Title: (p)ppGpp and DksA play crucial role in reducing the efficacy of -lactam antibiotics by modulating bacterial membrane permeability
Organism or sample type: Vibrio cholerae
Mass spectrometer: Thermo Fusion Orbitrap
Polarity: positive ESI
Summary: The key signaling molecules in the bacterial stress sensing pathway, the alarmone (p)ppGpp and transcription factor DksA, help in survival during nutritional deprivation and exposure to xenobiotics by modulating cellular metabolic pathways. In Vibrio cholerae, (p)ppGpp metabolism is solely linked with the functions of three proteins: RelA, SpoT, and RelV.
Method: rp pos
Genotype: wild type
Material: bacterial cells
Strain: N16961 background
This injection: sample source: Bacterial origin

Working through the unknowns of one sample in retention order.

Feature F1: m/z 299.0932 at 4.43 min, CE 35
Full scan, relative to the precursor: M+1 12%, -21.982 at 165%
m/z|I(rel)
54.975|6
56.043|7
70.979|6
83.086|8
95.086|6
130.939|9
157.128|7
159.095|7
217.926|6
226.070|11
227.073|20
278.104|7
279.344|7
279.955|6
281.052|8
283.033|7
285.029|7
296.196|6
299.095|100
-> Composition C11H17NNaO7+; not identified further. What was isolated is the M+1 isotope of that ion.

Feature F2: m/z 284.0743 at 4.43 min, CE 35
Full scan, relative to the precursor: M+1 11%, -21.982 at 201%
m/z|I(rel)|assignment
55.054|22|C4H7+
57.070|38|C4H9+
141.016|24|C4H6NaO4+
166.048|34|C6H9NNaO3+
184.058|28|C6H11NNaO4+
212.760|25|
284.076|100|C10H15NNaO7+ (precursor)
-> Ion formula probably C10H15NNaO7+. Estimated probability 0.71.
Possible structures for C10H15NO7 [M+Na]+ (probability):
4-[2-(3-carboxypropanoyloxy)ethylamino]-4-oxobutanoic acid, O=C(O)CCC(=O)NCCOC(=O)CCC(=O)O: 0.07
CC(=O)NC(CCOC(=O)CCC(=O)O)C(=O)O (in silico): 0.06
2-(3-carboxypropanoylamino)hexanedioic acid, O=C(O)CCCC(NC(=O)CCC(=O)O)C(=O)O: 0.04
not listed: 0.83

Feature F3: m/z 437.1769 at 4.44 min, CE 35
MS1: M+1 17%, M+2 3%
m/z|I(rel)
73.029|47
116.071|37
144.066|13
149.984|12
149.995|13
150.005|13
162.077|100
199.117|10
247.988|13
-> Fragments with one fitting formula: 162.077 C6H12NO4+, 144.066 C6H10NO3+, 116.071 C5H10NO2+, 73.029 C3H5O2+.

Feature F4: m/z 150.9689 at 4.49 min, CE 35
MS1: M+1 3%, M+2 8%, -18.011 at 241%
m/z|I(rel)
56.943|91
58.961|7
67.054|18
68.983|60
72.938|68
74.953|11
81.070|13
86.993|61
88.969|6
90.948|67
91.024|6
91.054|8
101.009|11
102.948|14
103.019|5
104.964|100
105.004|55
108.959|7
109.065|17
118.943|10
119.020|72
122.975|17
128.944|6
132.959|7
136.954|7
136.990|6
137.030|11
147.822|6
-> Probably not a sample metabolite as such: iron adduct ion, FeC2H7O4+. Estimated probability 0.97.

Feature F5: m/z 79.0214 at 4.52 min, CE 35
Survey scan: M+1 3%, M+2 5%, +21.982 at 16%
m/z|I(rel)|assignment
61.011|19|C2H5S+ (loss of H2O)
62.019|8|
63.998|92|
73.436|5|
79.022|100|C2H7OS+ (precursor)
-> Dimethyl sulfoxide, C[S+](C)[O-]; C2H6OS, [M+H]+. No standard was run. Estimated probability 0.90.
Possible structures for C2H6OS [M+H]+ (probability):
Dimethyl sulfoxide, C[S+](C)[O-]: 0.90
not listed: 0.10

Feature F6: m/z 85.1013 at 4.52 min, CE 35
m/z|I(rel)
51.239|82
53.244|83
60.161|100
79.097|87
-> Ion formula probably C6H13+. This scan alone may not settle the call. Much of the strong signal is not assigned to this ion. The spectrum may be mixed.

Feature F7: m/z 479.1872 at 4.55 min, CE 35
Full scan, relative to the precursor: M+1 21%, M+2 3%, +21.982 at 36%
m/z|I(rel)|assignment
84.045|5|C4H6NO+
96.045|5|C5H6NO+
98.060|6|C5H8NO+
126.056|16|C6H8NO2+
138.056|100|C7H8NO2+
144.066|17|C6H10NO3+
168.066|25|C8H10NO3+
186.077|30|C8H12NO4+
204.088|58|C8H14NO5+
361.028|4|
-> Likely (NAG)(NAM)-None, CC(=O)NC1C(OC2C(CO)OC(O)C(NC(C)=O)C2OC(C)C(=O)O)OC(CO)C(O)C1O or a close isomer (C19H32N2O13, [M+H-H2O]+). Class: Organooxygen compounds. Estimated probability 0.82.
Possible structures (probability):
(NAG)(NAM)-None, CC(=O)NC1C(OC2C(CO)OC(O)C(NC(C)=O)C2OC(C)C(=O)O)OC(CO)C(O)C1O as [M+H-H2O]+: 0.48
(NAG)(anNAM)-None, CC(=O)NC1C(OC2C3COC(O3)C(NC(C)=O)C2OC(C)C(=O)O)OC(CO)C(O)C1O as [M+H]+: 0.07
beta-MurNAc-(1->4)-GlcpNAc, CC(=O)NC1C(O)OC(CO)C(OC2OC(CO)C(O)C(OC(C)C(=O)O)C2NC(C)=O)C1O as [M+H-H2O]+: 0.07
CC(=O)NC1C(OC(=O)C(C)OC2C(O)C(CO)OC(O)C2NC(C)=O)OC(CO)C(O)C1O as [M+H-H2O]+: 0.03
not listed: 0.35

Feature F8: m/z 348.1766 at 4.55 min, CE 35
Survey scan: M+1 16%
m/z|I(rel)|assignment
51.014|46|
74.060|100|C3H8NO+
136.062|73|C4H10NO4+
157.967|66|
166.055|44|
173.130|51|C8H17N2O2+
185.031|47|
196.091|55|
201.124|58|C9H17N2O3+
211.757|54|
219.135|80|C9H19N2O4+
-> Ion formula probably C14H26N3O7+. Estimated probability 0.69.
Possible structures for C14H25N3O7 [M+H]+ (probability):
Thr-Val-Glu, CC(C)C(NC(=O)C(N)C(C)O)C(=O)NC(CCC(=O)O)C(=O)O: 0.11
Glu-Thr-Val, CC(C)C(NC(=O)C(NC(=O)C(N)CCC(=O)O)C(C)O)C(=O)O: 0.04
not listed: 0.85

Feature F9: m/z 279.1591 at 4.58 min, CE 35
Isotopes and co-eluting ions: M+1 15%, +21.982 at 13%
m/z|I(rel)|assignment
57.070|12|C4H9+
120.081|4|
121.029|5|C7H5O2+
149.024|100|C8H5O3+
219.058|4|
-> Likely Dibutyl phthalate, CCCCOC(=O)c1ccccc1C(=O)OCCCC or a close isomer (C16H22O4, [M+H]+). Class: Benzene and substituted derivatives. Estimated probability 0.82.
Possible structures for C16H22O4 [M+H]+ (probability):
Dibutyl phthalate, CCCCOC(=O)c1ccccc1C(=O)OCCCC: 0.82
Diisobutyl phthalate, CC(C)COC(=O)c1ccccc1C(=O)OCC(C)C: 0.06
not listed: 0.12

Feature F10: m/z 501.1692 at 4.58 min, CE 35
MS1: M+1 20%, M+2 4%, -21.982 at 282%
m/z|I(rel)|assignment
98.081|6|
102.931|6|
205.982|8|C4H2N2O8+•
222.939|7|
226.070|10|C8H13NNaO5+
298.091|13|C11H17NNaO7+
318.034|7|C10H10N2O10+•
343.910|6|
398.339|7|
429.151|11|C16H26N2NaO10+ (loss of C3H4O2)
501.172|100|C19H30N2NaO12+ (precursor)
-> Tentatively (NAG)(anNAM)-None, CC(=O)NC1C(OC2C3COC(O3)C(NC(C)=O)C2OC(C)C(=O)O)OC(CO)C(O)C1O or a related isomer (C19H30N2O12, [M+Na]+). This scan alone may not settle the call. Estimated probability 0.66.
Possible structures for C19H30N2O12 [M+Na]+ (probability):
(NAG)(anNAM)-None, CC(=O)NC1C(OC2C3COC(O3)C(NC(C)=O)C2OC(C)C(=O)O)OC(CO)C(O)C1O: 0.28
not listed: 0.72

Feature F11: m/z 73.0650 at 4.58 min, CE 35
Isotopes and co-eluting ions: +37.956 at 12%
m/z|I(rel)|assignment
52.831|14|
54.998|16|
55.055|100|C4H7+ (loss of H2O)
60.228|16|
70.918|15|
73.065|60|C4H9O+ (precursor)
-> Ion C4H9O+, likely [M+H]+ of C4H8O; structure open. Estimated probability 0.71.
Possible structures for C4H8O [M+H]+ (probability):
2-methylpropanal, CC(C)C=O: 0.37
Butanone, CCC(C)=O: 0.15
Butanal, CCCC=O: 0.08
not listed: 0.40

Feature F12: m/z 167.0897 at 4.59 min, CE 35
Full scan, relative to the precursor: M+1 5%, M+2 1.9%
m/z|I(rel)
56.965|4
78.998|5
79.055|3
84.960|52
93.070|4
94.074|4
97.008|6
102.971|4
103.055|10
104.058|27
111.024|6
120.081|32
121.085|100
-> Composition C9H12NO2+; not identified further. What was isolated is the M+1 isotope of that ion.

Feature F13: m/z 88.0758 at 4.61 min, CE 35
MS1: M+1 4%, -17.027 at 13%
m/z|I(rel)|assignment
50.708|5|
60.155|4|
63.480|4|
70.066|36|C4H8N+ (loss of H2O)
88.076|100|C4H10NO+ (precursor)
-> Ion C4H10NO+, likely [M+H]+ of C4H9NO; structure open. This scan alone may not settle the call. Estimated probability 0.72.
Possible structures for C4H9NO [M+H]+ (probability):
2-(1-Aziridinyl)ethanol, OCCN1CC1: 0.24
(1-methylaziridin-2-yl)methanol, CN1CC1CO: 0.04
1-(methylamino)prop-2-en-1-ol, C=CC(O)NC: 0.04
not listed: 0.68

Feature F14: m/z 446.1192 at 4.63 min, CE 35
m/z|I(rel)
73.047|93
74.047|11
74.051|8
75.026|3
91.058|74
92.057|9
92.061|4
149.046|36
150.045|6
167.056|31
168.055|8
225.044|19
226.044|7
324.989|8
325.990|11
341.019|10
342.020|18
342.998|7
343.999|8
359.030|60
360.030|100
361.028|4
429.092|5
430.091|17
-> Reads as siloxane background ion. Estimated probability 0.95.

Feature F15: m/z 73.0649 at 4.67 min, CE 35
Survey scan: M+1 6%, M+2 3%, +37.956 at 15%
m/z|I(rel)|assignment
52.131|17|
55.055|100|C4H7+ (loss of H2O)
55.503|17|
69.529|17|
73.065|55|C4H9O+ (precursor)
-> Ion C4H9O+, likely [M+H]+ of C4H8O; structure open. This scan alone may not settle the call. Estimated probability 0.80.
Possible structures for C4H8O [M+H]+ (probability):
2-methylpropanal, CC(C)C=O: 0.19
Butanone, CCC(C)=O: 0.10
Butanal, CCCC=O: 0.07
Cyclobutanol, OC1CCC1: 0.04
Tetrahydrofuran, C1CCOC1: 0.03
not listed: 0.57

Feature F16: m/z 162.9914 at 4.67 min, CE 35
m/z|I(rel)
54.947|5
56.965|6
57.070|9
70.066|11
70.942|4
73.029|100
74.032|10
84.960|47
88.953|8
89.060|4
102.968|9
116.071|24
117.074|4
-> Not annotated. The spectrum may be mixed.

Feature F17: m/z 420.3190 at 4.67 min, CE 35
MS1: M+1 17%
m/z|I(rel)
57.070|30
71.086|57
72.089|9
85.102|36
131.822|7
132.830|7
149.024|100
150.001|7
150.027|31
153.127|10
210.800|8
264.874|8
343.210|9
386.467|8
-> Tentatively Diisononyl phthalate, CC(C)CCCCCCOC(=O)c1ccccc1C(=O)OCCCCCCC(C)C or a related isomer (C26H42O4, [M+H]+). Class: Benzene and substituted derivatives. What was isolated is the M+1 isotope of that ion. Estimated probability 0.54.

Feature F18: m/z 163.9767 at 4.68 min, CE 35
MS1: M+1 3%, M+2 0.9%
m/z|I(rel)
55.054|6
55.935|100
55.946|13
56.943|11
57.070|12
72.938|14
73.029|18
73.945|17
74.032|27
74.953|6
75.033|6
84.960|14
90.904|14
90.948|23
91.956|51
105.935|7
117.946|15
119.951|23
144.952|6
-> Reads as inorganic or metal-containing ion. Estimated probability 0.80.

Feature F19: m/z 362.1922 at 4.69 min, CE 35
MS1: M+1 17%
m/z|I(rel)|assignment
54.911|8|
74.060|30|C3H8NO+
77.069|7|
84.045|16|C4H6NO+
86.097|100|C5H12N+
89.115|9|
130.050|18|C5H8NO3+
142.123|10|C8H16NO+
148.061|36|C5H10NO4+
168.102|9|C9H14NO2+
187.145|32|C9H19N2O2+
215.140|48|C10H19N2O3+
249.110|45|C9H17N2O6+
278.895|7|
287.881|8|
344.184|13|C15H26N3O6+ (loss of H2O)
-> Tentatively Ile-Thr-Glu, CCC(C)C(N)C(=O)NC(C(=O)NC(CCC(=O)O)C(=O)O)C(C)O or a related isomer (C15H27N3O7, [M+H]+). Class: Polypeptides. Estimated probability 0.52.
Possible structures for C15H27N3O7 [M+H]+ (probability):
Ile-Thr-Glu, CCC(C)C(N)C(=O)NC(C(=O)NC(CCC(=O)O)C(=O)O)C(C)O: 0.36
Leu-Thr-Glu, CC(C)CC(N)C(=O)NC(C(=O)NC(CCC(=O)O)C(=O)O)C(C)O: 0.04
not listed: 0.60
